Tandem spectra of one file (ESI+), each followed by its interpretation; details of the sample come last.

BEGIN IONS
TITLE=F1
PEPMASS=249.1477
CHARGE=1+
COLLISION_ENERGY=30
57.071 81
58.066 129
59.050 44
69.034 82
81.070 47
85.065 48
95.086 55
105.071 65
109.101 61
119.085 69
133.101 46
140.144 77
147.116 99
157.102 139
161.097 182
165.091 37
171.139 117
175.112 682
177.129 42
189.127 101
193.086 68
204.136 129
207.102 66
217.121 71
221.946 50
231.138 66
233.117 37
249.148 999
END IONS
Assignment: Precursor loses C4H8 to 193.086, C2H4O2 to 189.127. Low-mass fragments fit 171.139 C10H19O2+, 157.102 C12H13+, 140.144 C9H18N+, 133.101 C10H13+, 119.085 C9H11+, 109.101 C8H13+, 105.071 C8H9+, 95.086 C7H11+, 85.065 C5H9O+, 81.070 C6H9+, 69.034 C4H5O+, 59.050 C3H7O+. No confident formula. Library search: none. tR 831 s.

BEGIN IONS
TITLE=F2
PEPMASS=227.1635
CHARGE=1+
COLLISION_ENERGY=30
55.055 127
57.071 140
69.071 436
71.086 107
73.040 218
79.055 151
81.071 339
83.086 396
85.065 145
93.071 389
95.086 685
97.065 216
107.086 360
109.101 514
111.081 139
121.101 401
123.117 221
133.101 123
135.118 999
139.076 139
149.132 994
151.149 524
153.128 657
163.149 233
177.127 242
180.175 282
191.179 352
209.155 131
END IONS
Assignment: Ion C13H23O3+, likely [M+H]+ of C13H22O3; structure open. (p = 0.78). tR 832 s.
Peak formulas, by exact mass: 209.155 = C13H21O2+ (loss of H2O); 163.149 = C12H19+ (loss of CH2O2 + H2O); 153.128 = C10H17O+ (loss of C3H6O2); 151.149 = C11H19+ (loss of C2H4O3); 139.076 = C8H11O2+ (loss of C5H12O); 135.118 = C10H15+ (loss of C3H8O3); 133.101 = C10H13+ (loss of C3H10O3); 123.117 = C9H15+ (loss of C4H8O3); 121.101 = C9H13+ (loss of C4H10O3); 111.081 = C7H11O+ (loss of C6H12O2); 109.101 = C8H13+ (loss of C5H10O3); 107.086 = C8H11+ (loss of C5H12O3); 97.065 = C6H9O+ (loss of C7H14O2); 95.086 = C7H11+ (loss of C6H12O3); 93.071 = C7H9+ (loss of C6H14O3); 85.065 = C5H9O+ (loss of C8H14O2); 83.086 = C6H11+ (loss of C7H12O3); 81.071 = C6H9+ (loss of C7H14O3); 79.055 = C6H7+ (loss of C7H16O3); 71.086 = C5H11+ (loss of C8H12O3); 69.071 = C5H9+ (loss of C8H14O3); 57.071 = C4H9+ (loss of C9H14O3); 55.055 = C4H7+ (loss of C9H16O3)
Structure candidates for C13H22O3 [M+H]+, most likely first: Methyl dihydrojasmonate, CCCCCC1C(=O)CCC1CC(=O)OC 43%; none of these 57%

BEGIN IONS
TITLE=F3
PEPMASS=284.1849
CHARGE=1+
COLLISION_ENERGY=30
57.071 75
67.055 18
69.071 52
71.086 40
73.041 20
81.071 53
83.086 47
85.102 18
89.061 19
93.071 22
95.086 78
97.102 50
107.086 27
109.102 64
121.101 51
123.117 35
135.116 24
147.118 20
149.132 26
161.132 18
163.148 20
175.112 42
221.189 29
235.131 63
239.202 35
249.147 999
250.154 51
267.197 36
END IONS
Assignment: Ion C15H26NO4+, likely [M+NH4]+ of C15H22O4; structure open. tR 832 s.

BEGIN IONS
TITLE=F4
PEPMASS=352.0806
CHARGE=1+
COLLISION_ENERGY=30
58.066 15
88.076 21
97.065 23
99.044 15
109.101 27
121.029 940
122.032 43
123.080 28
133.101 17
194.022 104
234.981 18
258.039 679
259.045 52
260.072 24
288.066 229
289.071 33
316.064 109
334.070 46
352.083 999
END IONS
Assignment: Tentative composition C19H14NO6+. (p = 0.66). tR 832 s.
Peak formulas, by exact mass: 352.083 = precursor; 288.066 = C18H10NO3+ (loss of CH2O2 + H2O); 194.022 = C9H6O5+•; 121.029 = C7H5O2+

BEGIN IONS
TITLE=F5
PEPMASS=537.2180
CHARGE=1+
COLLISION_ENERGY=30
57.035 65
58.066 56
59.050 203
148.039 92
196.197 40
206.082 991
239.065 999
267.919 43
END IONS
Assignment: Candidate ion formulas, none certain: C24H33N4O10+ (63% of fragment height). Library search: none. tR 833 s.

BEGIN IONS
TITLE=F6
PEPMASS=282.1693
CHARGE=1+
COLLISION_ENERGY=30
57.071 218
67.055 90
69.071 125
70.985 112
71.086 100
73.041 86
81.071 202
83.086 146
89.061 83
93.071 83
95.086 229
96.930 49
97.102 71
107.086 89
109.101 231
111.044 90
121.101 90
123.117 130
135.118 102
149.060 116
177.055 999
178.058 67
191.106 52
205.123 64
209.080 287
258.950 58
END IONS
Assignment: Ion C15H24NO4+, likely [M+NH4]+ of C15H20O4; structure open. (p = 0.97). tR 833 s.
Peak formulas, by exact mass: 205.123 = C13H17O2+ (loss of C2H7NO2); 149.060 = C9H9O2+ (loss of C6H15NO2); 135.118 = C10H15+ (loss of C5H9NO4); 123.117 = C9H15+ (loss of C6H9NO4); 121.101 = C9H13+ (loss of C6H11NO4); 111.044 = C6H7O2+ (loss of C9H17NO2); 109.101 = C8H13+ (loss of C7H11NO4); 107.086 = C8H11+ (loss of C7H13NO4); 97.102 = C7H13+ (loss of C8H11NO4); 95.086 = C7H11+ (loss of C8H13NO4); 93.071 = C7H9+ (loss of C8H15NO4); 83.086 = C6H11+ (loss of C9H13NO4); 81.071 = C6H9+; 71.086 = C5H11+; 69.071 = C5H9+; 67.055 = C5H7+; 57.071 = C4H9+

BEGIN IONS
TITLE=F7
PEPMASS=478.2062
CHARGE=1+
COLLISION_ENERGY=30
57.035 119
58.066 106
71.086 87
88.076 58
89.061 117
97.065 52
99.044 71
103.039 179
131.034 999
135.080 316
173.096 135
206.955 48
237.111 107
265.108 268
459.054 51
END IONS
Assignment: Ion C24H32NO9+, likely [M+NH4]+ of C24H28O9; structure open. (p = 0.88). tR 834 s.
Peak formulas, by exact mass: 265.108 = C14H17O5+; 173.096 = C12H13O+; 135.080 = C9H11O+; 131.034 = C5H7O4+; 103.039 = C4H7O3+; 99.044 = C5H7O2+; 97.065 = C6H9O+; 89.061 = C4H9O2+; 71.086 = C5H11+; 57.035 = C3H5O+
Structure candidates for C24H28O9 [M+NH4]+, most likely first: CC(C)(c1ccc(OCC(O)COC=O)cc1)c1ccc(OCC(COC=O)OC=O)cc1 (in silico) 22%; none of these 78%

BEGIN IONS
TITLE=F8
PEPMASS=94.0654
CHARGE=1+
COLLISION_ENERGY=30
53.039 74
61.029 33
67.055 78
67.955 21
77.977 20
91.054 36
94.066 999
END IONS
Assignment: Tentative composition C6H8N+. (p = 0.86). tR 834 s.
Peak formulas, by exact mass: 94.066 = precursor; 67.055 = C5H7+ (loss of HCN); 53.039 = C4H5+ (loss of C2H3N)

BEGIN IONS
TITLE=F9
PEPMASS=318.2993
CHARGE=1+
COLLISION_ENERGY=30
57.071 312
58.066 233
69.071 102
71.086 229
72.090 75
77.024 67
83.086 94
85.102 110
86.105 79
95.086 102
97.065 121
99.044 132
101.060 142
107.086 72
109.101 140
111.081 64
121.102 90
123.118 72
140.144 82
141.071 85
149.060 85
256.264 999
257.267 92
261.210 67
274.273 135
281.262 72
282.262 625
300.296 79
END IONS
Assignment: Low-mass fragments fit 111.081 C7H11O+, 109.101 C8H13+, 107.086 C8H11+, 101.060 C5H9O2+, 99.044 C5H7O2+, 97.065 C6H9O+, 95.086 C7H11+, 85.102 C6H13+, 83.086 C6H11+, 77.024 C2H5O3+, 71.086 C5H11+, 69.071 C5H9+. No confident formula. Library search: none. tR 834 s.

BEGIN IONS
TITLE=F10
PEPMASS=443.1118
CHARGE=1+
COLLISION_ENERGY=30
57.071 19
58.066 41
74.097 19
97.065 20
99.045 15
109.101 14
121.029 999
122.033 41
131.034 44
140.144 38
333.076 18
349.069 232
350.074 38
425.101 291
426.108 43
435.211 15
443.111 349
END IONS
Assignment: No confident formula. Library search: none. tR 835 s.

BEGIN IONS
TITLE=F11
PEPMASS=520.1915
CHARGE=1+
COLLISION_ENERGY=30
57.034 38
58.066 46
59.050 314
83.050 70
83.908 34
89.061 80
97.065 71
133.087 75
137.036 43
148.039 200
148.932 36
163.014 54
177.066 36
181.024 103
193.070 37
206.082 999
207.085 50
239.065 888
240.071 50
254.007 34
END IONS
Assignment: Low-mass fragments fit 133.087 C6H13O3+, 97.065 C6H9O+, 89.061 C4H9O2+, 83.050 C5H7O+. No confident formula. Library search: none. tR 835 s.

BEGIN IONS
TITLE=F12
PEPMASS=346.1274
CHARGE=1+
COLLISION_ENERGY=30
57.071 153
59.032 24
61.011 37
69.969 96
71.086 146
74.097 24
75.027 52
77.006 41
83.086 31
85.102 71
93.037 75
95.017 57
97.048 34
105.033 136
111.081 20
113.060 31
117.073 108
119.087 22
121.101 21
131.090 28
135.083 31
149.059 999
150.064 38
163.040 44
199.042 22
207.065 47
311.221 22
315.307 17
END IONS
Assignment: Ion C18H20NO6+, likely [M+NH4]+ of C18H16O6; structure open. A better scan would help confirm this. (p = 0.92). tR 836 s.
Peak formulas, by exact mass: 163.040 = C9H7O3+ (loss of C9H13NO3); 149.059 = C9H9O2+ (loss of C9H11NO4); 105.033 = C7H5O+; 85.102 = C6H13+; 71.086 = C5H11+; 57.071 = C4H9+

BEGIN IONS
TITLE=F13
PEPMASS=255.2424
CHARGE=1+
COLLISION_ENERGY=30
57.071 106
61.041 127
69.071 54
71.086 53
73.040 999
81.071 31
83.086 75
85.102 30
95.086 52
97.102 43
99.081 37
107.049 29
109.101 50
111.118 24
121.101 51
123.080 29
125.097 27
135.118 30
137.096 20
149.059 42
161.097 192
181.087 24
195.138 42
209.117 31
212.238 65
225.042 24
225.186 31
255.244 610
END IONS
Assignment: Ion C15H31N2O+, likely [M+H]+ of C15H30N2O; structure open. The call may need more than this one scan. (p = 0.70). tR 837 s.
Peak formulas, by exact mass: 255.244 = precursor; 212.238 = C14H30N+ (loss of HNCO); 121.101 = C9H13+ (loss of C6H18N2O); 109.101 = C8H13+ (loss of C7H18N2O); 97.102 = C7H13+ (loss of C8H18N2O); 95.086 = C7H11+ (loss of C8H20N2O); 83.086 = C6H11+ (loss of C9H20N2O); 73.040 = C2H5N2O+ (loss of C13H26); 71.086 = C5H11+ (loss of C10H20N2O); 69.071 = C5H9+ (loss of C10H22N2O); 57.071 = C4H9+ (loss of C11H22N2O)

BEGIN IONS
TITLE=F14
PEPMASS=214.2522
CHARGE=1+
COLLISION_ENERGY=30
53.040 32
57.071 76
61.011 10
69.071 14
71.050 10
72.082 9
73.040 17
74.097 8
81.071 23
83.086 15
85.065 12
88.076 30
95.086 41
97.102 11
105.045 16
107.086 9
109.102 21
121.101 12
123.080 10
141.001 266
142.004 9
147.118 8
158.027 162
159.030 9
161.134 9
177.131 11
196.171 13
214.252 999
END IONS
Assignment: Tentative composition C14H32N+. tR 837 s.

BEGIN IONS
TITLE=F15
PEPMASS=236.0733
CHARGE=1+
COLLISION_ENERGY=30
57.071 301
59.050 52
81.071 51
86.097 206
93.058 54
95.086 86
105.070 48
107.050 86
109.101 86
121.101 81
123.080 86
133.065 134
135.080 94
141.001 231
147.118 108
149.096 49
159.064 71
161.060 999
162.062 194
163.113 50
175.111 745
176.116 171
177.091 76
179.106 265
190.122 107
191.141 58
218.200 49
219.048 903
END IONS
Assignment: Tentative composition C12H14NO2S+. A better scan would help confirm this. (p = 0.76). tR 838 s.
Peak formulas, by exact mass: 219.048 = C12H11O2S+ (loss of NH3); 177.091 = C11H13O2+ (loss of CHNS); 161.060 = C10H9O2+ (loss of C2H5NS); 149.096 = C10H13O+ (loss of C2HNOS); 141.001 = C6H5O2S+ (loss of C6H9N); 135.080 = C9H11O+ (loss of C3H3NOS); 133.065 = C9H9O+ (loss of C3H5NOS); 123.080 = C8H11O+ (loss of C4H3NOS); 121.101 = C9H13+ (loss of C3HNO2S); 107.050 = C7H7O+ (loss of C5H7NOS); 105.070 = C8H9+ (loss of C4H5NO2S); 95.086 = C7H11+ (loss of C5H3NO2S); 81.071 = C6H9+ (loss of C6H5NO2S); 59.050 = C3H7O+ (loss of C9H7NOS); 57.071 = C4H9+ (loss of C8H5NO2S)
Structure candidates for C12H10O2S [M+NH4]+, most likely first: Diphenylsulfone, O=S(=O)(c1ccccc1)c1ccccc1 16%; none of these 84%

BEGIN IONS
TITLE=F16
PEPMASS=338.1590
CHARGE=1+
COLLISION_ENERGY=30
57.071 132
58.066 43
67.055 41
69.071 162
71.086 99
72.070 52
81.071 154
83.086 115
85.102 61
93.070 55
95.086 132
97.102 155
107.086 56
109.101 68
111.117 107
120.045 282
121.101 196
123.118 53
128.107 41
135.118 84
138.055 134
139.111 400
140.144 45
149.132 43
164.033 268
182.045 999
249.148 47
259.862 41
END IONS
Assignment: Tentative composition C17H24NO6+. (p = 0.63). tR 838 s.
Peak formulas, by exact mass: 182.045 = C8H8NO4+ (loss of C9H16O2); 149.132 = C11H17+ (loss of C6H7NO6); 140.144 = C9H18N+ (loss of C8H6O6); 138.055 = C7H8NO2+; 135.118 = C10H15+; 128.107 = C7H14NO+; 123.118 = C9H15+; 121.101 = C9H13+; 120.045 = C7H6NO+; 111.117 = C8H15+; 109.101 = C8H13+; 107.086 = C8H11+; 97.102 = C7H13+; 95.086 = C7H11+; 93.070 = C7H9+; 85.102 = C6H13+; 83.086 = C6H11+; 81.071 = C6H9+; 71.086 = C5H11+; 69.071 = C5H9+; 67.055 = C5H7+; 58.066 = C3H8N+; 57.071 = C4H9+

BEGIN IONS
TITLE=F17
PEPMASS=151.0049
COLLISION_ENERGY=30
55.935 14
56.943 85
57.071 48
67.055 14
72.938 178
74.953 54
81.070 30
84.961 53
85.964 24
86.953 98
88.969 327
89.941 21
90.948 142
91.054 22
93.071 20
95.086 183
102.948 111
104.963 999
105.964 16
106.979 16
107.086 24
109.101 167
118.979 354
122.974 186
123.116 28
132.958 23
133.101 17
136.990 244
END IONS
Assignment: Reads as inorganic or metal-containing ion. (p = 0.80). tR 838 s.

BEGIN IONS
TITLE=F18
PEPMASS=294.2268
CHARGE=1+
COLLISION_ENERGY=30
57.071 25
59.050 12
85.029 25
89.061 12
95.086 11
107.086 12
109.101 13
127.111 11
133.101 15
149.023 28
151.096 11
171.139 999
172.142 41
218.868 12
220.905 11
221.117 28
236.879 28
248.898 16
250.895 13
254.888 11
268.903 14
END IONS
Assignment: Ion formula C14H32NO5+; adduct and structure open. Much of the strong signal is not assigned to this ion. tR 839 s.

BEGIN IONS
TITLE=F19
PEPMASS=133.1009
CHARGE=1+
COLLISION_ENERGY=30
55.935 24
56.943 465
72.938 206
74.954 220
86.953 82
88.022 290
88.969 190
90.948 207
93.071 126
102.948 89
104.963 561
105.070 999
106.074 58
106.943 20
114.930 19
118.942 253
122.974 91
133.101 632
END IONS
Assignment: Ion formula C10H13+; adduct and structure open. Much of the strong signal is not assigned to this ion. tR 839 s.

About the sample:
Organism or sample type: Homo sapiens
MS platform: Agilent 6545 QTOF
Preparation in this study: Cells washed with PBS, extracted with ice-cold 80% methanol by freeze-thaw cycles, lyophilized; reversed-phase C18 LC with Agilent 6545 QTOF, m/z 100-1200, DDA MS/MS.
Material: breast cancer cells
Extract: 80% methanol
Strain: MDA-MB-231
Genotype: KDM2B knockdown (shKDM2B)
Run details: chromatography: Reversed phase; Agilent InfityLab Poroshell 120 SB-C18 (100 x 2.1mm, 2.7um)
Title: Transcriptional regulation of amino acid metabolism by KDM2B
